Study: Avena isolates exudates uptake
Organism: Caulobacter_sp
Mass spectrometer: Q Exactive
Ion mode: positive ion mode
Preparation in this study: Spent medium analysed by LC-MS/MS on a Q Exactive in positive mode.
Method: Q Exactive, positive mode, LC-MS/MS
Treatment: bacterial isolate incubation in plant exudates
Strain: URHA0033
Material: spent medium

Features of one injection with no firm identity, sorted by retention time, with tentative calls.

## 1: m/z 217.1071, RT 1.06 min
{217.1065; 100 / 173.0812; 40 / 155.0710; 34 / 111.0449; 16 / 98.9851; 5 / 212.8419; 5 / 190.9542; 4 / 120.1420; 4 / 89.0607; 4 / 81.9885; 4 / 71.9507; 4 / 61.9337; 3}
Fragments with one fitting formula: 155.0710 C8H11O3+, 111.0449 C6H7O2+, 89.0607 C4H9O2+. No confident formula. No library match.

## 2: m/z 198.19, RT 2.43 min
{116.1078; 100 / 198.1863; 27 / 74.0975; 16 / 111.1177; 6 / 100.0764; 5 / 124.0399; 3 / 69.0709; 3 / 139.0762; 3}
No confident formula. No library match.

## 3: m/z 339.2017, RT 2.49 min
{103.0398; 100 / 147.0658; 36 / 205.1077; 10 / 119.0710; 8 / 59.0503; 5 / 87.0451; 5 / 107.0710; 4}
Fragments with one fitting formula: 119.0710 C5H11O3+, 103.0398 C4H7O3+. No confident formula. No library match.

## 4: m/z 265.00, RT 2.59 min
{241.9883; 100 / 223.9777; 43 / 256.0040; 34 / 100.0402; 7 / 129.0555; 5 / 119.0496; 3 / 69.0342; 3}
No confident formula. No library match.

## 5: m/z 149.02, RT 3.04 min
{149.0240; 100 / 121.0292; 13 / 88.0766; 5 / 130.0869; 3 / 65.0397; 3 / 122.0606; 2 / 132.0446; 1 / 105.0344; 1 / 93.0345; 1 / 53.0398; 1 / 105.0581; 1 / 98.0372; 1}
Fragments with one fitting formula: 93.0345 C6H5O+. No confident formula. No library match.

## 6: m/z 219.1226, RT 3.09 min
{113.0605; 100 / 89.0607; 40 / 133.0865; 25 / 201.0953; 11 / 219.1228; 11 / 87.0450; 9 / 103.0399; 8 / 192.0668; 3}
Fragments with one fitting formula: 133.0865 C6H13O3+, 113.0605 C6H9O2+, 103.0399 C4H7O3+, 89.0607 C4H9O2+, 87.0450 C4H7O2+. Often a marker: 133.0865 (polyethylene glycol unit), 89.0607 (polyethylene glycol unit); isomers are possible. No confident formula. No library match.

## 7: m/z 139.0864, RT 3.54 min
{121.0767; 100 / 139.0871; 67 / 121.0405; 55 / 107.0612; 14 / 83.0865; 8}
Fragments with one fitting formula: 121.0767 C7H9N2+, 107.0612 C6H7N2+, 83.0865 C6H11+. No confident formula. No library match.

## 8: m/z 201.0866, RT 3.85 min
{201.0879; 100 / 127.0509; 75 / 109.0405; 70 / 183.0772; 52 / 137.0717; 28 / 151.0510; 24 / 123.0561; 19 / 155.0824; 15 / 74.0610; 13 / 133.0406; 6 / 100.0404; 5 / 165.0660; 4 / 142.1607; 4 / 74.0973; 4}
Fragments with one fitting formula: 155.0824 C7H11N2O2+, 137.0717 C7H9N2O+, 127.0509 C5H7N2O2+, 123.0561 C6H7N2O+, 109.0405 C5H5N2O+, 100.0404 C4H6NO2+, 74.0973 C4H12N+, 74.0610 C3H8NO+. No confident formula. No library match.

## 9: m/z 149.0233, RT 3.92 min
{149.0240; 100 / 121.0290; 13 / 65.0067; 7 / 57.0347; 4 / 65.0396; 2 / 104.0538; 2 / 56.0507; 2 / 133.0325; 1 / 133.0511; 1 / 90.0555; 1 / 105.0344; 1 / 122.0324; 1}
Fragments with one fitting formula: 65.0396 C5H5+. No confident formula. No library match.

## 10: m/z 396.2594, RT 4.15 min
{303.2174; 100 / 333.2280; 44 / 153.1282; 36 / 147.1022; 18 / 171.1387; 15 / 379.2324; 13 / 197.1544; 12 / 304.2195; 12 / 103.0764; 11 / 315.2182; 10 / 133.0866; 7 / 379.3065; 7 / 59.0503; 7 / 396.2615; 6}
Fragments with one fitting formula: 171.1387 C10H19O2+, 153.1282 C10H17O+, 147.1022 C7H15O3+, 133.0866 C6H13O3+, 103.0764 C5H11O2+. No confident formula. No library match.

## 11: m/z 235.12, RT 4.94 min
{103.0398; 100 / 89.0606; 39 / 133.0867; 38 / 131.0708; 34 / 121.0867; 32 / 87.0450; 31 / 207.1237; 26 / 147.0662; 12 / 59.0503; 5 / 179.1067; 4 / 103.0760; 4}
Fragments with one fitting formula: 133.0867 C6H13O3+, 131.0708 C6H11O3+, 121.0867 C5H13O3+, 103.0398 C4H7O3+, 89.0606 C4H9O2+, 87.0450 C4H7O2+. Often a marker: 133.0867 (polyethylene glycol unit), 89.0606 (polyethylene glycol unit); isomers are possible. No confident formula. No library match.

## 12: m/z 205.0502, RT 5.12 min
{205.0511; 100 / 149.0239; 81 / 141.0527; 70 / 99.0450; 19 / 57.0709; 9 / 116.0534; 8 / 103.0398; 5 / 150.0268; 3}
Fragments with one fitting formula: 99.0450 C5H7O2+. No confident formula. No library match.

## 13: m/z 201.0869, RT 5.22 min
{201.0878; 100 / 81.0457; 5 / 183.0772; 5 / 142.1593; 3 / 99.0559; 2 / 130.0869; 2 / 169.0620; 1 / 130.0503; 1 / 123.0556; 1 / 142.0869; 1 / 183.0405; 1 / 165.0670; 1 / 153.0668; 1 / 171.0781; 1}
Fragments with one fitting formula: 153.0668 C7H9N2O2+, 142.0869 C7H12NO2+, 130.0869 C6H12NO2+, 130.0503 C5H8NO3+, 99.0559 C4H7N2O+, 81.0457 C4H5N2+. No confident formula. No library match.

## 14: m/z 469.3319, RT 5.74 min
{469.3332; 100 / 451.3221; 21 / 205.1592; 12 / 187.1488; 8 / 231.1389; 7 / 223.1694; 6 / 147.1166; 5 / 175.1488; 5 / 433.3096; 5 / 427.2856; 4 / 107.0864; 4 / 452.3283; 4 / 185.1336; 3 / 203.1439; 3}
Fragments with one fitting formula: 107.0864 C8H11+. No confident formula. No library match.

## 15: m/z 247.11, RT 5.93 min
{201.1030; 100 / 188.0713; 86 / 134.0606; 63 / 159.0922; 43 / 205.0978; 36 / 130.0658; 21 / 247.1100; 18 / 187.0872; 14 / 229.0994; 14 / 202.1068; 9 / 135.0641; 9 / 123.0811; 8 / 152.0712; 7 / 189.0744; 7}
Fragments with one fitting formula: 159.0922 C10H11N2+, 152.0712 C8H10NO2+, 130.0658 C9H8N+, 123.0811 C8H11O+. Often a marker: 159.0922 (tryptophan immonium), 130.0658 (indole methylene); isomers are possible. No confident formula. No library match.
